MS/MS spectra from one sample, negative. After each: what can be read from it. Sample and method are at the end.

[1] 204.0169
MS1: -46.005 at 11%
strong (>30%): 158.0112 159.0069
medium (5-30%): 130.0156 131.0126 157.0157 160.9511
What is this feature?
Losses from the precursor: CH2O2 to 158.0112, C2H2O3 to 130.0156. No formula scored well. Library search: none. Elutes at 15.8 min. Collision energy 30.

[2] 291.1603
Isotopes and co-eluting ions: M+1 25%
strong (>30%): 121.0283 [C7H5O2-] 131.0126 134.0365 [C8H6O2-•] 139.1114 [C9H15O-] 141.1268 [C9H17O-] 145.0287 [C9H5O2-] 186.9976
medium (5-30%): 207.0047 270.9804 291.1630
What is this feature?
Tentatively monoisononyl phthalate, CC(C)CCCCCCOC(=O)c1ccccc1C(=O)O or a related isomer (C17H24O4, [M-H]-). Class: Benzene and substituted derivatives. Confidence 0.52. Elutes at 15.8 min. Collision energy 30.
Chance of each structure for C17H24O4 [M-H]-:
  0.23 monoisononyl phthalate, CC(C)CCCCCCOC(=O)c1ccccc1C(=O)O
  0.17 2-nonoxycarbonylbenzoic acid, CCCCCCCCCOC(=O)c1ccccc1C(=O)O
  0.60 other

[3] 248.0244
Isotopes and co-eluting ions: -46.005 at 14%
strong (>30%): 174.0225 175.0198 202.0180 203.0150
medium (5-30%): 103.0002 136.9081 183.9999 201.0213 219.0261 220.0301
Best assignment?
Losses from the precursor: CH2O2 to 202.0180, C2H2O3 to 174.0225. No formula scored well. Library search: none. Elutes at 15.9 min. Collision energy 30.

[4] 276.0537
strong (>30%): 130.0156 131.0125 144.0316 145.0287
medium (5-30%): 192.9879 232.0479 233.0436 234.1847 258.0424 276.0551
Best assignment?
Tentative formulas, best first: C13H11ClN3O2- (score 0.36, explains 54%); C12H11N3O3P- (score 0.12, explains 54%). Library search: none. Elutes at 15.9 min. Collision energy 30.

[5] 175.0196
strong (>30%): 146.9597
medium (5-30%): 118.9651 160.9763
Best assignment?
Likely inorganic or metal-containing ion. Confidence 0.80. Elutes at 15.9 min. Collision energy 30.

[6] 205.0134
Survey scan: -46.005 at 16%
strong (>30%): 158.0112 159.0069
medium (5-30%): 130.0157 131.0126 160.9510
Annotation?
Best ion formula, uncertain: C10H5O5-. Another ion of the same compound would help confirm this. Confidence 0.76. Elutes at 15.9 min. Collision energy 30.

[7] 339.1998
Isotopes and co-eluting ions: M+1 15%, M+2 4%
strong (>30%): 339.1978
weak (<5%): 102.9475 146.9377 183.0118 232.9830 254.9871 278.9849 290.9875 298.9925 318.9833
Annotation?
Best ion formula, uncertain: C19H31O3S-. The call may need more than this one scan. Elutes at 15.9 min. Collision energy 30.

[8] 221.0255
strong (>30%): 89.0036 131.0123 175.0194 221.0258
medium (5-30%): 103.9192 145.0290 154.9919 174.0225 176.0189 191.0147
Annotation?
Losses from the precursor: CH2O to 191.0147, CH2O2 to 175.0194. No formula scored well. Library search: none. Elutes at 16.0 min. Collision energy 30.

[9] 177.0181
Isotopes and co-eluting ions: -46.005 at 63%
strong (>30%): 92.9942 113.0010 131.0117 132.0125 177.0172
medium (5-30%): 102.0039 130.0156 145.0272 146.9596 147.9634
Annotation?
Losses from the precursor: CH2O2 to 131.0117, CH2O2 + H2O to 113.0010. No formula scored well. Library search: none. Elutes at 16.0 min. Collision energy 30.

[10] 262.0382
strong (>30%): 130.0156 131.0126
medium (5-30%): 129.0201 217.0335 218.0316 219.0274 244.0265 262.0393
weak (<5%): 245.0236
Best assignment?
Likely metal adduct ion. Confidence 0.60. Elutes at 16.0 min. Collision energy 30.

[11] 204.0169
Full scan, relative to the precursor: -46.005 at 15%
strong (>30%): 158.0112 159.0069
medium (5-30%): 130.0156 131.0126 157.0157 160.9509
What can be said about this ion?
Losses from the precursor: CH2O2 to 158.0112, C2H2O3 to 130.0156. No formula scored well. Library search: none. Elutes at 16.0 min. Collision energy 30.

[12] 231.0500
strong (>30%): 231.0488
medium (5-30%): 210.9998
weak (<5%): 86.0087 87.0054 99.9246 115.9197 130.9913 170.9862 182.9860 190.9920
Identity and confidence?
Likely inorganic or metal-containing ion. A better scan would help confirm this. Confidence 0.78. Elutes at 16.0 min. Collision energy 30.

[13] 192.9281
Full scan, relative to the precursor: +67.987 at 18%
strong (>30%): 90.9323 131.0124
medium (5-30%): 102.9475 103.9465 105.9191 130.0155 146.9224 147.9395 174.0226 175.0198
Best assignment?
Likely inorganic or metal-containing ion. Confidence 0.80. Elutes at 16.0 min. Collision energy 30.

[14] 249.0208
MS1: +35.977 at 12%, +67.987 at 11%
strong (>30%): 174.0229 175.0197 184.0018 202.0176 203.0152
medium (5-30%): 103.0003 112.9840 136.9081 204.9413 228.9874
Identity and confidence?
Losses from the precursor: C2H2O3 to 175.0197. No formula scored well. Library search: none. Elutes at 16.0 min. Collision energy 30.

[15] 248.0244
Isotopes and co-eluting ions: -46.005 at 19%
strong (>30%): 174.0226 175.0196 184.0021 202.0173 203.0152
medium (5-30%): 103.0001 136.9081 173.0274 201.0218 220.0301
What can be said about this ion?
Losses from the precursor: CH2O2 to 202.0173, C2H2O3 to 174.0226. No formula scored well. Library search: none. Elutes at 16.0 min. Collision energy 30.

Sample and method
Species: Homo sapiens
Mass spectrometer: Agilent 6545 QTOF
Sample: material: breast cancer cells; genotype: control (empty vector); extract: 80% methanol; strain: MDA-MB-231; chromatography: Reversed phase; Agilent InfityLab Poroshell 120 SB-C18 (100 x 2.1mm, 2.7um)
Dataset: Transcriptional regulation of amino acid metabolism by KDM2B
